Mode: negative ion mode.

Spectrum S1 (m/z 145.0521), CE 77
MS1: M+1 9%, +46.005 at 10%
145.0526 41 C7H5N4- (precursor)
118.0414 100 C6H4N3- (loss of HCN)
68.9424 14
Interpretation: C7H5N4-; most likely C7H6N4 as [M-H]-. No structure assigned. This scan alone may not settle the call. Confidence 0.87. Elutes at 0.3 min.

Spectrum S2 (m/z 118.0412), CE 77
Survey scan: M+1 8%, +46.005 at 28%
118.0413 100 C6H4N3- (precursor)
100.9264 30
91.0305 30 C5H3N2- (loss of HCN)
77.0147 25 C4HN2- (loss of C2H3N)
65.0150 21 C3HN2- (loss of C3H3N)
64.0194 24 C4H2N- (loss of C2H2N2)
61.9603 9
50.0037 16 C3N- (loss of C3H4N2)
44.0550 11
40.9327 9
Interpretation: C6H4N3-; most likely C6H5N3 as [M-H]-. No structure assigned. Confidence 0.96. Elutes at 0.3 min.
Candidates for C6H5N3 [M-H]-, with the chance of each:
- 5H-pyrrolo[2,3-b]pyrazine, c1cnc2[nH]ccc2n1: 0.07
- propane-1,1,3-tricarbonitrile, N#CCCC(C#N)C#N: 0.05
- Pyrazolopyrimidine, c1cnc2ccnn2c1: 0.03
- something else: 0.85

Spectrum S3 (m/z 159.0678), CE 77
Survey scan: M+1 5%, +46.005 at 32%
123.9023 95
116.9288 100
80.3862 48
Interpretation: The ion is C8H7N4-. This scan alone may not settle the call. Some main peaks are unassigned, so the spectrum may be mixed. Elutes at 0.3 min.

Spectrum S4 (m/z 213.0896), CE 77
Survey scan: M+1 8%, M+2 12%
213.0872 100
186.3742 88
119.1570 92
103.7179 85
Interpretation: The ion is C10H9N6-. This scan alone may not settle the call. Elutes at 0.3 min.

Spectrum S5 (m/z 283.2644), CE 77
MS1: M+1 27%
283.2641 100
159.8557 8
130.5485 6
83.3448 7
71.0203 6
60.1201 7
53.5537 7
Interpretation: The ion is C18H35O2-. This scan alone may not settle the call. Elutes at 0.3 min.

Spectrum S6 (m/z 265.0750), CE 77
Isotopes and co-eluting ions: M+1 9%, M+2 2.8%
96.9601 24 HO4S- (loss of C10H16O2)
85.0295 7 C4H5O2- (loss of C6H12O4S)
79.9578 5
59.0139 100 C2H3O2-
Interpretation: Best ion formula, uncertain: C10H17O6S-. This scan alone may not settle the call. Confidence 0.85. Elutes at 0.3 min.

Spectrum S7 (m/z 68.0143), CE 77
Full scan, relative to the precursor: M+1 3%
68.0142 100 C3H2NO- (precursor)
59.0731 5
54.1652 4
53.6564 4
50.1019 4
50.0036 49 C3N- (loss of H2O)
40.2744 4
Interpretation: C3H2NO-; most likely C3H3NO as [M-H]-. No structure assigned. This scan alone may not settle the call. Confidence 0.83. Elutes at 0.3 min.

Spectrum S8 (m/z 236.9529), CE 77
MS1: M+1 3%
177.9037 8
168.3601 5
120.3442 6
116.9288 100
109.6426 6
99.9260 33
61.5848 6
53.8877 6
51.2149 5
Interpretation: Probably not a sample metabolite as such: iron adduct ion, FeC5H9O5S-. Confidence 0.60. Elutes at 0.3 min.

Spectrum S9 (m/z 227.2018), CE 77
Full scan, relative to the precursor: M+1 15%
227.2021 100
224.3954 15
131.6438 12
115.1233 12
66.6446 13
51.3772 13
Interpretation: The ion is C14H27O2-. This scan alone may not settle the call. Elutes at 0.3 min.

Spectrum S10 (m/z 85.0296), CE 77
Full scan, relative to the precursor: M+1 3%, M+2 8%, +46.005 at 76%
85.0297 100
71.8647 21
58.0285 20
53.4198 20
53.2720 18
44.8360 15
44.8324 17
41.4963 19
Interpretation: The ion is C4H5O2-. This scan alone may not settle the call. Some main peaks are unassigned, so the spectrum may be mixed. Elutes at 0.3 min.

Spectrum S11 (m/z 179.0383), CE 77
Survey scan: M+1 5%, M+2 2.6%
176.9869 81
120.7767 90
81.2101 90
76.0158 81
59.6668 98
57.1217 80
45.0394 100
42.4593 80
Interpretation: Best ion formula, uncertain: C6H11O4S-. Some main peaks are unassigned, so the spectrum may be mixed. Elutes at 0.3 min.

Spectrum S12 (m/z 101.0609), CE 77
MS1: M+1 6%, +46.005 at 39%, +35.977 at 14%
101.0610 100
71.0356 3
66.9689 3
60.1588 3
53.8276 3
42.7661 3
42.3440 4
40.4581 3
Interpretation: The ion is C5H9O2-. This scan alone may not settle the call. Elutes at 0.3 min.

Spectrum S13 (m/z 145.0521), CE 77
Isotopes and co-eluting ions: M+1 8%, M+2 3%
145.0517 36 C7H5N4- (precursor)
118.0415 100 C6H4N3- (loss of HCN)
84.5408 16
65.0149 24 C3HN2- (loss of C4H4N2)
Interpretation: C7H5N4-; most likely C7H6N4 as [M-H]-. No structure assigned. Confidence 0.98. Elutes at 0.4 min.

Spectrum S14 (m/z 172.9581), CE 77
172.9577 6 C2H5O5S2- (precursor)
154.9476 100 C2H3O4S2- (loss of H2O)
146.0368 4
132.0575 5
91.0305 6
76.9701 23 CHO2S- (loss of CH4O3S)
Interpretation: Best ion formula, uncertain: C2H5O5S2-. This scan alone may not settle the call. Confidence 0.70. The spectrum may be mixed. Elutes at 0.4 min.

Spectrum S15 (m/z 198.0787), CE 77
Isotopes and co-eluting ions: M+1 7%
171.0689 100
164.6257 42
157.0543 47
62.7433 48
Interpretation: The ion is C10H8N5-. This scan alone may not settle the call. Some main peaks are unassigned, so the spectrum may be mixed. Elutes at 0.4 min.

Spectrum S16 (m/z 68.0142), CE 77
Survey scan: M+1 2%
68.0143 100 C3H2NO- (precursor)
63.8994 3
59.4450 4
50.0037 60 C3N- (loss of H2O)
49.7579 4
Interpretation: C3H2NO-; most likely C3H3NO as [M-H]-. No structure assigned. Confidence 0.90. Elutes at 0.4 min.

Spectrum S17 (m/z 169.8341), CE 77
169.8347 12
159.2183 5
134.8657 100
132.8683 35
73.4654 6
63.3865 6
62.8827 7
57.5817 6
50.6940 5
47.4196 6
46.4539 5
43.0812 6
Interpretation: Reads as inorganic or metal-containing ion. This scan alone may not settle the call. Confidence 0.78. Elutes at 0.4 min.

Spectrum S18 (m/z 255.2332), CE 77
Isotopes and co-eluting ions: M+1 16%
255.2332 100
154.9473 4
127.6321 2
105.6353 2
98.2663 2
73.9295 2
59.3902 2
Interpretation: The ion is C16H31O2-. This scan alone may not settle the call. Elutes at 0.4 min.

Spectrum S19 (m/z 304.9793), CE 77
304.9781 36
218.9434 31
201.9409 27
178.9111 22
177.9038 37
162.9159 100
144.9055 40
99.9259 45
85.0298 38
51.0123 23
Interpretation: Reads as inorganic or metal-containing ion. Confidence 0.80. Elutes at 0.4 min.

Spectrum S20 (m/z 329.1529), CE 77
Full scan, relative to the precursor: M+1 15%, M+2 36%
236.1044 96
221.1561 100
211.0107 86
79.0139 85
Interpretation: Best ion formula, uncertain: C17H26ClO4-. This scan alone may not settle the call. Elutes at 0.4 min.

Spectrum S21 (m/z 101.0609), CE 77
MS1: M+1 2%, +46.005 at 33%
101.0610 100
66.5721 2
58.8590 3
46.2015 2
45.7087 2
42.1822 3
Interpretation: The ion is C5H9O2-. This scan alone may not settle the call. Elutes at 0.4 min.

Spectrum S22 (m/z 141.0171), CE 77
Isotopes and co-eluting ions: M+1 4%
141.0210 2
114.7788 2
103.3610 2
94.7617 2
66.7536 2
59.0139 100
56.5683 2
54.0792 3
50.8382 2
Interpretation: Probably not a sample metabolite as such: salt cluster ion, C4H6O4Na-. This scan alone may not settle the call. Confidence 0.95. Elutes at 0.4 min.

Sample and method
Sample origin: Escherichia coli
MS platform: Thermo Orbitrap Exploris 240
Preparation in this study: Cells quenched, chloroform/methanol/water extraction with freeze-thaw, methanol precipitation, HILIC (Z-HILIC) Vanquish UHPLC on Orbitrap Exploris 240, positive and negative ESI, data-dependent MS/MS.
Sample metadata: strain: clinical isolate; time: 4 h; treatment: untreated growth control; material: bacterial cell pellet
Project: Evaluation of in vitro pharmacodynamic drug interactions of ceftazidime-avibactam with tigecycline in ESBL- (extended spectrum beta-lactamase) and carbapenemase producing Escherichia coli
